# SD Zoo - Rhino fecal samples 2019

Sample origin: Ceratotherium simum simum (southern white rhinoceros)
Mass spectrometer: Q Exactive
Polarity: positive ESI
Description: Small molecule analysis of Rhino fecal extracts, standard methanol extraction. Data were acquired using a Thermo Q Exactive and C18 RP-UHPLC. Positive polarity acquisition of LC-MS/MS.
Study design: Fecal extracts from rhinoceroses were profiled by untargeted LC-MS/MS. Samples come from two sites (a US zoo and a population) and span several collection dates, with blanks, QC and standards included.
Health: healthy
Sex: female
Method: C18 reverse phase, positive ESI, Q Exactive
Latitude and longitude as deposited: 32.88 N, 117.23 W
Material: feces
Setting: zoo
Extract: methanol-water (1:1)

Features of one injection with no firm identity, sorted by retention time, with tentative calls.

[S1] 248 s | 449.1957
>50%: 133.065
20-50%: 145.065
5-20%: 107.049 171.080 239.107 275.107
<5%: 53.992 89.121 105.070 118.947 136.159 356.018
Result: Ion C27H29O6+, likely [M+H]+ of C27H28O6; structure open. Confidence 0.88.
Peak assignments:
107.049 C7H7O+
133.065 C9H9O+
145.065 C10H9O+
171.080 C12H11O+
239.107 C16H15O2+
275.107 C19H15O2+

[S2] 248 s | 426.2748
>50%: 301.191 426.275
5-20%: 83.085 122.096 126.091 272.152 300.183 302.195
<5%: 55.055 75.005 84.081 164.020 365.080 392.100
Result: Best ion formula, uncertain: C25H36N3O3+. Confidence 0.69.
Peak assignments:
83.085 C6H11+
84.081 C5H10N+
122.096 C8H12N+
126.091 C7H12NO+
301.191 C18H25N2O2+
426.275 C25H36N3O3+ precursor

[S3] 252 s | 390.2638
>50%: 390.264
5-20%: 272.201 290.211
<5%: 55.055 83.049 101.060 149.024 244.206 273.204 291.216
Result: Ion formula C23H36NO4+; adduct and structure open. A better scan would help confirm this. Confidence 0.95.
Peak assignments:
55.055 C4H7+
83.049 C5H7O+
101.060 C5H9O2+
149.024 C8H5O3+
244.206 C17H26N+
272.201 C18H26NO+
290.211 C18H28NO2+
390.264 C23H36NO4+ precursor

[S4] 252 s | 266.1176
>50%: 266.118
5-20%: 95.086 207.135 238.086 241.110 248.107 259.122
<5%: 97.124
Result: Best ion formula, uncertain: C17H16NO2+. Confidence 0.74.
Peak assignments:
95.086 C7H11+
238.086 C15H12NO2+ loss of C2H4
241.110 C15H15NO2+•
248.107 C17H14NO+ loss of H2O
266.118 C17H16NO2+ precursor
Ranked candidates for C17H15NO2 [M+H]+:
2-(2-ethyl-6-methylphenyl)isoindole-1,3-dione, CCc1cccc(C)c1N1C(=O)c2ccccc2C1=O, p=12%
none of these, p=88%

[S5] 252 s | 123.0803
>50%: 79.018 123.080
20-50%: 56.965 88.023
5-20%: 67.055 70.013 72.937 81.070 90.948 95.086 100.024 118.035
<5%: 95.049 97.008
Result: Ion C8H11O+, likely [M+H]+ of C8H10O; structure open.

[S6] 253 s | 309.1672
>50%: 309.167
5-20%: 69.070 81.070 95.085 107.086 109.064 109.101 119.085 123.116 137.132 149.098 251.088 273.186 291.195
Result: Best ion formula, uncertain: C15H26NaO5+. A better scan would help confirm this. Confidence 0.73.
Peak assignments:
69.070 C5H9+
81.070 C6H9+
95.085 C7H11+
107.086 C8H11+
109.064 C7H9O+
109.101 C8H13+
119.085 C9H11+
123.116 C9H15+
137.132 C10H17+
251.088 C11H16NaO5+ loss of C4H10
309.167 C15H26NaO5+ precursor

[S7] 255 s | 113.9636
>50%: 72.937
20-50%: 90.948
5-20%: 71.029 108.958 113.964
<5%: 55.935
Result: Likely iron adduct ion: FeC2H4NO+. Confidence 0.97.

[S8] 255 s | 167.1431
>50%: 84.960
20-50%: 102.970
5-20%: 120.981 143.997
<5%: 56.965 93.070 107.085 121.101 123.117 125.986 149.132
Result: Ion formula C11H19O+; adduct and structure open. Some main peaks are unassigned, so the spectrum may be mixed.

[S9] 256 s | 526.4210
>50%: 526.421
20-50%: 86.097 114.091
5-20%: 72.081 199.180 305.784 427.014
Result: Candidate ion formulas, none certain: C29H56N3O5+ (score 0.60, explains 77%). Top candidate: [M+H]+ of C29H55N3O5. Assuming C29H56N3O5+: peaks explained: 199.180 C11H23N2O+, 114.091 C6H12NO+, 86.097 C5H12N+, 72.081 C4H10N+.

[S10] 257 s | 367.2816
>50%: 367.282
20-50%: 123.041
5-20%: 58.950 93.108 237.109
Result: Best ion formula, uncertain: C20H40NaO4+. Confidence 0.71.
Peak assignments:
123.041 C5H8NaO2+
367.282 C20H40NaO4+ precursor

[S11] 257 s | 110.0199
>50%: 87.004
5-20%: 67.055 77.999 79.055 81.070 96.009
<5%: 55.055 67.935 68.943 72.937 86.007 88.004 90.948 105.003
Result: Unassigned.

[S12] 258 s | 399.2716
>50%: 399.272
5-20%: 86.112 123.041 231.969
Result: Ion C20H40NaO6+, likely [M+Na]+ of C20H40O6; structure open. Confidence 0.81.
Peak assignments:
123.041 C5H8NaO2+
399.272 C20H40NaO6+ precursor
Ranked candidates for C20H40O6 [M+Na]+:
2-(hydroxymethyl)-6-tetradecoxyoxane-3,4,5-triol, CCCCCCCCCCCCCCOC1OC(CO)C(O)C(O)C1O, p=50%
2-(hydroxymethyl)-6-(2-pentylnonoxy)oxane-3,4,5-triol, CCCCCCCC(CCCCC)COC1OC(CO)C(O)C(O)C1O, p=3%
none of these, p=47%

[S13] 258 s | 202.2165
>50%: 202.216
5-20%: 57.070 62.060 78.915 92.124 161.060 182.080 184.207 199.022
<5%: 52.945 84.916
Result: Ion formula C12H28NO+; adduct and structure open.

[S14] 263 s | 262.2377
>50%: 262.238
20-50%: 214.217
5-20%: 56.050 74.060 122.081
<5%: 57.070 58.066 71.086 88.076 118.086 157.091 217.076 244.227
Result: Tentatively N,N-bis(2-hydroxyethyl)decan-1-amine oxide, CCCCCCCCCC[N+]([O-])(CCO)CCO or a related isomer (C14H31NO3, [M+H]+). Confidence 0.64.
Peak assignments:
56.050 C3H6N+
57.070 C4H9+
58.066 C3H8N+
71.086 C5H11+
74.060 C3H8NO+
88.076 C4H10NO+
118.086 C5H12NO2+
122.081 C4H12NO3+
214.217 C13H28NO+ loss of CH4O2
244.227 C14H30NO2+ loss of H2O
262.238 C14H32NO3+ precursor
Ranked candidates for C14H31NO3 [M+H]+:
N,N-bis(2-hydroxyethyl)decan-1-amine oxide, CCCCCCCCCC[N+]([O-])(CCO)CCO, p=64%
none of these, p=36%

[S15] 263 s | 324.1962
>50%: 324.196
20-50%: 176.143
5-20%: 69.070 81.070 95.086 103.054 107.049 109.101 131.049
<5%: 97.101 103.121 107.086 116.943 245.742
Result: Ion formula C21H26NO2+; adduct and structure open. A better scan would help confirm this. Confidence 0.96.
Peak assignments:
69.070 C5H9+
81.070 C6H9+
95.086 C7H11+
97.101 C7H13+
103.054 C8H7+
107.049 C7H7O+
107.086 C8H11+
109.101 C8H13+
131.049 C9H7O+
176.143 C12H18N+
324.196 C21H26NO2+ precursor

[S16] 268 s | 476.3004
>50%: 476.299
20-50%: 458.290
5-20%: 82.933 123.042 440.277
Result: Best ion formula, uncertain: C27H42NO6+. Confidence 0.89.
Peak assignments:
458.290 C27H40NO5+ loss of H2O
476.299 C27H42NO6+ precursor

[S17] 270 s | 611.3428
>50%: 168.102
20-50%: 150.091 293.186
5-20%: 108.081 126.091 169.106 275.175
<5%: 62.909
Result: Best ion formula, uncertain: C33H47N4O7+. A better scan would help confirm this. Confidence 0.83.
Peak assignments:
108.081 C7H10N+
126.091 C7H12NO+
150.091 C9H12NO+
168.102 C9H14NO2+
275.175 C16H23N2O2+
293.186 C16H25N2O3+

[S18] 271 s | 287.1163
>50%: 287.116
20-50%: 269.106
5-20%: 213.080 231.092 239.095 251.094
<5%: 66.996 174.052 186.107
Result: Likely metal adduct ion. Confidence 0.66.

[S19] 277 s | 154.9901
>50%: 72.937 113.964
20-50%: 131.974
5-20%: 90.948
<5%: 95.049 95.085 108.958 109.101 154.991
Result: Likely inorganic or metal-containing ion. Confidence 0.80.

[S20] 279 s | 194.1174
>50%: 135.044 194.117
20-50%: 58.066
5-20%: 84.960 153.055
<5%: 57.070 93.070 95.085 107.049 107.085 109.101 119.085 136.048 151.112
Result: Tentatively (4-carboxyphenyl)methyl-trimethylazanium, C[N+](C)(C)Cc1ccc(C(=O)O)cc1 (C11H16NO2, [M]+). Confidence 0.55.
Peak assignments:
57.070 C4H9+
58.066 C3H8N+
95.085 C7H11+ loss of C4H5NO2
107.049 C7H7O+ loss of C4H9NO
135.044 C8H7O2+ loss of C3H9N
194.117 C11H16NO2+ precursor
Ranked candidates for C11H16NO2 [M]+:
(4-carboxyphenyl)methyl-trimethylazanium, C[N+](C)(C)Cc1ccc(C(=O)O)cc1, p=55%
(3-carboxyphenyl)methyl-trimethylazanium, C[N+](C)(C)Cc1cccc(C(=O)O)c1, p=6%
none of these, p=39%

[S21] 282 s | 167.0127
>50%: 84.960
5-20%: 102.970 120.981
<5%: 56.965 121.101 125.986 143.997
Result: Likely inorganic or metal-containing ion. Confidence 0.80.

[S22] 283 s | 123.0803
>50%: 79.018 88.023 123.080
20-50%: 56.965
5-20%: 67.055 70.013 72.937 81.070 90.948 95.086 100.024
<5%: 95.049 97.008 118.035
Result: Ion C8H11O+, likely [M+H]+ of C8H10O; structure open.

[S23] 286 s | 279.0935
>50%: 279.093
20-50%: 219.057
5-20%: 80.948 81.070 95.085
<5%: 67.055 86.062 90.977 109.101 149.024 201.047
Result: Best ion formula, uncertain: C18H16OP+. A better scan would help confirm this.

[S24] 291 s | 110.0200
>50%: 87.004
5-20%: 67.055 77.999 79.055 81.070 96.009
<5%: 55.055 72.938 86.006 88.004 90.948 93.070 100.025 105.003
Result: Not annotated.

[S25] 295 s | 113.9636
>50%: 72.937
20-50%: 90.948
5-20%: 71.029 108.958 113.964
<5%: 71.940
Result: Likely iron adduct ion: FeC2H4NO+. Confidence 0.97.

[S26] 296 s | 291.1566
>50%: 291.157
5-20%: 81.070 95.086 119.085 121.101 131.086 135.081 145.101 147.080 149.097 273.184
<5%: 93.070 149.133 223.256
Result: Ion C15H24NaO4+, likely [M+Na]+ of C15H24O4; structure open. Confidence 0.72.
Peak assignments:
81.070 C6H9+
93.070 C7H9+
95.086 C7H11+
119.085 C9H11+
121.101 C9H13+
131.086 C10H11+
135.081 C9H11O+
145.101 C11H13+
147.080 C10H11O+
149.097 C10H13O+
149.133 C11H17+
291.157 C15H24NaO4+ precursor

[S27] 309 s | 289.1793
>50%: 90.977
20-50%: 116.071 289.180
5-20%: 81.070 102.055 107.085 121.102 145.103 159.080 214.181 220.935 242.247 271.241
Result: Ion formula C18H25O3+; adduct and structure open. A better scan would help confirm this. Some main peaks are unassigned, so the spectrum may be mixed.

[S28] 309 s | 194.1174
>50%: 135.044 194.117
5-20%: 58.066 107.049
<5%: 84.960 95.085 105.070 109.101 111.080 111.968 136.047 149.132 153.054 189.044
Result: Tentatively (4-carboxyphenyl)methyl-trimethylazanium, C[N+](C)(C)Cc1ccc(C(=O)O)cc1 (C11H16NO2, [M]+). Confidence 0.56.
Peak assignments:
58.066 C3H8N+
107.049 C7H7O+ loss of C4H9NO
109.101 C8H13+ loss of C3H3NO2
135.044 C8H7O2+ loss of C3H9N
194.117 C11H16NO2+ precursor
Ranked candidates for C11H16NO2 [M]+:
(4-carboxyphenyl)methyl-trimethylazanium, C[N+](C)(C)Cc1ccc(C(=O)O)cc1, p=56%
(3-carboxyphenyl)methyl-trimethylazanium, C[N+](C)(C)Cc1cccc(C(=O)O)c1, p=6%
none of these, p=38%

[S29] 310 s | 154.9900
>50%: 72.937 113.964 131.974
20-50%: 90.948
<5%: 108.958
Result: Likely inorganic or metal-containing ion. Confidence 0.80.
